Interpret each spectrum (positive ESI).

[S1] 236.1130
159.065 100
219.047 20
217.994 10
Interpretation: [M+NH4]+ of C9H14O6, probably triacetin, CC(=O)OCC(COC(C)=O)OC(C)=O. Observed at 20.9 min.
Peaks: 159.065 C7H11O4+ (loss of C2H7NO2)
Candidates for C9H14O6 [M+NH4]+, with the chance of each: 0.79 triacetin, CC(=O)OCC(COC(C)=O)OC(C)=O; 0.08 1,1-diacetyloxypropan-2-yl acetate, CC(=O)OC(C)C(OC(C)=O)OC(C)=O; 0.13 other

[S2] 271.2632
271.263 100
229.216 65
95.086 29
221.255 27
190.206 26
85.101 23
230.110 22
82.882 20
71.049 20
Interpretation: [M+H]+ of C17H34O2; a weak lead is Isopropyl myristate, CCCCCCCCCCCCCC(=O)OC(C)C or something close to it. Class: Fatty Acyls. Observed at 20.4 min.
Peaks: 71.049 C4H7O+; 85.101 C6H13+; 95.086 C7H11+; 229.216 C14H29O2+ (loss of C3H6); 271.263 C17H35O2+ precursor
Candidates for C17H34O2 [M+H]+, with the chance of each: 0.51 Isopropyl myristate, CCCCCCCCCCCCCC(=O)OC(C)C; 0.04 Propyl tetradecanoate, CCCCCCCCCCCCCC(=O)OCCC; 0.45 other

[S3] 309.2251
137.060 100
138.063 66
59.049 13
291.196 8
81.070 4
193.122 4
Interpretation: Small ions: 59.049 C3H7O+. Observed at 20.8 min.

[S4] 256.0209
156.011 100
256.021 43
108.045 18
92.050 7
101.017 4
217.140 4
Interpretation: Tentatively Sulfathiazole, Nc1ccc(S(=O)(=O)Nc2nccs2)cc1 (C9H9N3O2S2, [M+H]+). Class: Benzene and substituted derivatives. Observed at 20.5 min.
Peaks: 92.050 C6H6N+; 101.017 C3H5N2S+; 108.045 C6H6NO+; 156.011 C6H6NO2S+; 256.021 C9H10N3O2S2+ precursor
Candidates for C9H9N3O2S2 [M+H]+, with the chance of each: 0.67 Sulfathiazole, Nc1ccc(S(=O)(=O)Nc2nccs2)cc1; 0.33 other

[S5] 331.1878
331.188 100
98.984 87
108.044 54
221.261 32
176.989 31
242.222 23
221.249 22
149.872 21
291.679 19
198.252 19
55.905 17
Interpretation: Tentative composition C18H28NaO4+. This ion alone may not settle the call. Observed at 20.5 min.

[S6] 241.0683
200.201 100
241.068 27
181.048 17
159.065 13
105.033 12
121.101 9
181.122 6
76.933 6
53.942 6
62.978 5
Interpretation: Ion formula C9H14NaO6+; adduct and structure open. This ion alone may not settle the call. Some main peaks are unassigned, so the spectrum may be mixed. Observed at 20.2 min.

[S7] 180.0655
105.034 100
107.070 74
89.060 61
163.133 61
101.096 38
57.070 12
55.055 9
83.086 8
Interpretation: Ion formula C9H10NO3+; adduct and structure open. Observed at 20.3 min.

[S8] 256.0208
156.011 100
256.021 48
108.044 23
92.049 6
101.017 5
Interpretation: Tentatively Sulfathiazole, Nc1ccc(S(=O)(=O)Nc2nccs2)cc1 (C9H9N3O2S2, [M+H]+). Class: Benzene and substituted derivatives. Observed at 20.2 min.
Peaks: 92.049 C6H6N+; 101.017 C3H5N2S+; 108.044 C6H6NO+; 156.011 C6H6NO2S+; 256.021 C9H10N3O2S2+ precursor
Candidates for C9H9N3O2S2 [M+H]+, with the chance of each: 0.67 Sulfathiazole, Nc1ccc(S(=O)(=O)Nc2nccs2)cc1; 0.33 other

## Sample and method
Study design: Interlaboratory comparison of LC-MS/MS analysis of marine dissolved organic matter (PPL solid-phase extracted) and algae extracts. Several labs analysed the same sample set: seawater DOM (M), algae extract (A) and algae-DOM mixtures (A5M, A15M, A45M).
Run type: pooled QC
Method: laboratory 24
Dataset: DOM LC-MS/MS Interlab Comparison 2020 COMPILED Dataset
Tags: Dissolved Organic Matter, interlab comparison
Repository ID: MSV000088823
